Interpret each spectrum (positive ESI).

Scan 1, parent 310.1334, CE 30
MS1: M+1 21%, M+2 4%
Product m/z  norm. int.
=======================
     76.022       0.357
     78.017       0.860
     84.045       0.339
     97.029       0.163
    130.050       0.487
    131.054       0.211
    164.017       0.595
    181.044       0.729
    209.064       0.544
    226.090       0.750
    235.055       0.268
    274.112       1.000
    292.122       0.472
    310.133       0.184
Composition C11H21N2O8+; not identified further. What was isolated is the M+1 isotope of that ion. RT = 536 s

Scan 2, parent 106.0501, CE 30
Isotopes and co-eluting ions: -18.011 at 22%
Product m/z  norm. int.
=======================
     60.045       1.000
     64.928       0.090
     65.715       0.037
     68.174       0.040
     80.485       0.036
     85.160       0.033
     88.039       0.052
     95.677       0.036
Tentatively SERINE, NC(CO)C(=O)O (C3H7NO3, [M+H]+). RT = 693 s.
Peaks: 88.039: C3H6NO2+ (H2O lost); 60.045: C2H6NO+ (CH2O2 lost)
Structure candidates for C3H7NO3 [M+H]+, most likely first: 0.62 SERINE, NC(CO)C(=O)O; 0.38 other

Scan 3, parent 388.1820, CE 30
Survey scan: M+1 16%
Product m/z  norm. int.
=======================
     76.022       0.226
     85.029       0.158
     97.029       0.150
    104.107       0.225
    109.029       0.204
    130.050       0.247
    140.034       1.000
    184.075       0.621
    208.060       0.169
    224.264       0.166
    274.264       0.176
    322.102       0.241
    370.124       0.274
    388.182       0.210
Small ions: 140.034 C6H6NO3+, 130.050 C5H8NO3+, 109.029 C6H5O2+, 104.107 C5H14NO+, 97.029 C5H5O2+, 85.029 C4H5O2+. RT = 562 s

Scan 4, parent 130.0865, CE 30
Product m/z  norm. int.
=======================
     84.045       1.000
Tentatively Pipecolic acid, O=C(O)C1CCCCN1 (C6H11NO2, [M+H]+). Likely class: Carboxylic acids and derivatives. The spectrum may be mixed. RT = 729 s.
Peaks: 84.045: C4H6NO+ (C2H6O lost)
Structure candidates for C6H11NO2 [M+H]+, most likely first: 0.65 Pipecolic acid, O=C(O)C1CCCCN1; 0.35 other

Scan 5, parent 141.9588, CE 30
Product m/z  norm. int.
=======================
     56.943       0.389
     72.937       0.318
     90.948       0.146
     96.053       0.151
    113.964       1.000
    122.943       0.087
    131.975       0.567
Likely inorganic or metal-containing ion. RT = 649 s

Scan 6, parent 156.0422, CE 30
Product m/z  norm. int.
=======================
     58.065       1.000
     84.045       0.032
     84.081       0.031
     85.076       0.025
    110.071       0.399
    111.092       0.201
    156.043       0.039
Tentative composition C3H11NO4P+. This spectrum alone may not be enough to confirm it. RT = 540 s.
Peaks: 156.043: C3H11NO4P+ (precursor); 58.065: C3H8N+ (H3PO4 lost)
Structure candidates for C3H10NO4P [M+H]+, most likely first: 0.29 N-Methylethanolamine phosphate, CNCCOP(=O)(O)O; 0.71 other

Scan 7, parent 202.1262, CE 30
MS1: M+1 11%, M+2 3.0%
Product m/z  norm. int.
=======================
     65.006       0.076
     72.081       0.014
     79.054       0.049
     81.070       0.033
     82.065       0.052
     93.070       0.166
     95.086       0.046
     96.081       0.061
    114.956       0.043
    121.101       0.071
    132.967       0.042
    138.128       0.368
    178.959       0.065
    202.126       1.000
[M+H]+ of C10H19NOS, probably 9-methanesulfinylnonanenitrile, C[S+]([O-])CCCCCCCCC#N. Likely class: Sulfoxides. RT = 765 s.
Peaks: 202.126: C10H20NOS+ (precursor); 138.128: C9H16N+ (CH4OS lost); 121.101: C9H13+ (CH7NOS lost); 96.081: C6H10N+ (C4H10OS lost); 95.086: C7H11+ (C3H9NOS lost); 93.070: C7H9+ (C3H11NOS lost); 82.065: C5H8N+ (C5H12OS lost); 81.070: C6H9+ (C4H11NOS lost); 79.054: C6H7+ (C4H13NOS lost); 65.006: CH5OS+ (C9H15N lost)
Structure candidates for C10H19NOS [M+H]+, most likely first: 0.78 9-methanesulfinylnonanenitrile, C[S+]([O-])CCCCCCCCC#N; 0.22 other

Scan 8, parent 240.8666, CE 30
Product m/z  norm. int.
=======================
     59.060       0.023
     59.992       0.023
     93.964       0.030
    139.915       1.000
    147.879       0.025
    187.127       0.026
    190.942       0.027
Likely inorganic or metal-containing ion. RT = 860 s

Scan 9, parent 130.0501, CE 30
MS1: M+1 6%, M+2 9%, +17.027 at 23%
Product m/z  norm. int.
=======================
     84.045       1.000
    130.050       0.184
Ion C5H8NO3+, likely [M+H]+ of C5H7NO3; structure open. RT = 854 s.
Peaks: 130.050: C5H8NO3+ (precursor); 84.045: C4H6NO+ (CH2O2 lost)
Structure candidates for C5H7NO3 [M+H]+, most likely first: 0.30 Pyroglutamic acid, O=C1CCC(C(=O)O)N1; 0.70 other

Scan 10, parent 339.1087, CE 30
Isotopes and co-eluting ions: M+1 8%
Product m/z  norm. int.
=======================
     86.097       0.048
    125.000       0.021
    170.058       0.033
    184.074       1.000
[2M+H]+ of C4H12NO4P, probably Demanyl phosphate, CN(C)CCOP(=O)(O)O. This ion alone may not settle the call. RT = 541 s.
Peaks: 184.074: C5H15NO4P+ (C3H10NO4P lost); 86.097: C5H12N+

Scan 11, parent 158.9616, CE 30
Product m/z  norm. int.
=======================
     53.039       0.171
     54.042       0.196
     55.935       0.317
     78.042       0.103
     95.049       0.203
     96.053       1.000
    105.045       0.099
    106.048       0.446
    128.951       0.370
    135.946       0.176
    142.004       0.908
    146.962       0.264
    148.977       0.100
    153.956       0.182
Precursor loses CH2O to 128.951. The spectrum may be mixed. RT = 689 s

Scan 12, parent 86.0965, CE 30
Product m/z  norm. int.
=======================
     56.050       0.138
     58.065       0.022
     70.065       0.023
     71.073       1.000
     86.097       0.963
Tentative composition C5H12N+. May be an in-source fragment. RT = 544 s.
Peaks: 86.097: C5H12N+ (precursor); 56.050: C3H6N+ (C2H6 lost)

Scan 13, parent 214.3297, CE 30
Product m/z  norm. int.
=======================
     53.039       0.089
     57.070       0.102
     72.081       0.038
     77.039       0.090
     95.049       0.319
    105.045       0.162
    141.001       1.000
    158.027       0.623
Unassigned. The spectrum may be mixed. RT = 567 s

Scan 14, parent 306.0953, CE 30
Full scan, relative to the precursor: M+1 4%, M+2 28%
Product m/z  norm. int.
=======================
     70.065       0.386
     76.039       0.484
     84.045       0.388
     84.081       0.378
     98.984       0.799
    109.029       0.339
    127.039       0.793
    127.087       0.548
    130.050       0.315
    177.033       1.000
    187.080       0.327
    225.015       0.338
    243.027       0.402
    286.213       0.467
Small ions: 130.050 C5H8NO3+, 127.087 C6H11N2O+, 127.039 C6H7O3+, 109.029 C6H5O2+, 84.081 C5H10N+, 84.045 C4H6NO+, 76.039 C2H6NO2+, 70.065 C4H8N+. RT = 583 s

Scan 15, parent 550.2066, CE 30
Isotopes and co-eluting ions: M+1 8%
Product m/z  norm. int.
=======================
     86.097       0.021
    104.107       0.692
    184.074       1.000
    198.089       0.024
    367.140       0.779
Candidate ion formulas, none certain: C23H37NO12P+ (score 0.20, explains 100%). Small ions: 104.107 C5H14NO+. RT = 542 s

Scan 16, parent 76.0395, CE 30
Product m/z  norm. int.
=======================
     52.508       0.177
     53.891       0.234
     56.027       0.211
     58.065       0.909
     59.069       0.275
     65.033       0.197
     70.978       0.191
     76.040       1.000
Tentative composition C2H6NO2+. Some main peaks are unassigned, so the spectrum may be mixed. RT = 612 s

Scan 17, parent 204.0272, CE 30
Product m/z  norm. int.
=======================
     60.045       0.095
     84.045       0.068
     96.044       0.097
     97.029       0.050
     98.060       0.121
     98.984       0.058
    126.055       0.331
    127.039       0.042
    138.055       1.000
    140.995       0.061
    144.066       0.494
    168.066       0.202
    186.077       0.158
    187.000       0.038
Composition C3H11NO7P+; not identified further. This ion alone may not settle the call. Some main peaks are unassigned, so the spectrum may be mixed. The spectrum may be mixed. RT = 593 s

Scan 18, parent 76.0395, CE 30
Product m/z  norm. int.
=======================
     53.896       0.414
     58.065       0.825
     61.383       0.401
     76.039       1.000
Composition C2H6NO2+; not identified further. A better scan would help confirm this. Some main peaks are unassigned, so the spectrum may be mixed. RT = 634 s

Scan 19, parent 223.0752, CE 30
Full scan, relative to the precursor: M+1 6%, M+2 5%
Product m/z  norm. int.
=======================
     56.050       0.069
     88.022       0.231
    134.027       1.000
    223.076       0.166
[M+H]+ of C7H14N2O4S, probably Cystathionine, NC(CCSCC(N)C(=O)O)C(=O)O. Likely class: Carboxylic acids and derivatives. RT = 589 s.
Peaks: 223.076: C7H15N2O4S+ (precursor); 134.027: C4H8NO2S+ (C3H7NO2 lost); 88.022: C3H6NS+ (C4H9NO4 lost); 56.050: C3H6N+ (C4H9NO4S lost)
Structure candidates for C7H14N2O4S [M+H]+, most likely first: 0.89 Cystathionine, NC(CCSCC(N)C(=O)O)C(=O)O; 0.11 other

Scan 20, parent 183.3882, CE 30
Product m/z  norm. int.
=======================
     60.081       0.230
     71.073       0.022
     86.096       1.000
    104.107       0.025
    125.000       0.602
Unassigned. RT = 544 s

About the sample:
Organism or sample type: Arabidopsis thaliana
Mass spectrometer: Thermo Q Exactive HF hybrid Orbitrap
Material: plant tissue
Method: HILIC amide, positive mode
Dataset: Arabidopsis Nit1 knockout metabolomics
Accession: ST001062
